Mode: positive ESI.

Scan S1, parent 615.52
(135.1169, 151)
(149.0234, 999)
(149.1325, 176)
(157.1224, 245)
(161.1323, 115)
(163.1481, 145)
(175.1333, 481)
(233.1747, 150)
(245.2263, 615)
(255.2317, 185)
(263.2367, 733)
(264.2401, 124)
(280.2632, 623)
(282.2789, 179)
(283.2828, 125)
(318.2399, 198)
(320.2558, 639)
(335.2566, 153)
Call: Low-mass fragments fit 135.1169 C10H15+. tR 34.4 min.

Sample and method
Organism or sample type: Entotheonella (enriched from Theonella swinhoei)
Instrument: Q Exactive
Study design: Extracts of the marine sponge Theonella swinhoei (yellow chemotype) were compared with extracts of Entotheonella-enriched cell fractions obtained by differential centrifugation. The aim was to show which sponge natural products are associated with the Entotheonella symbiont.
Study: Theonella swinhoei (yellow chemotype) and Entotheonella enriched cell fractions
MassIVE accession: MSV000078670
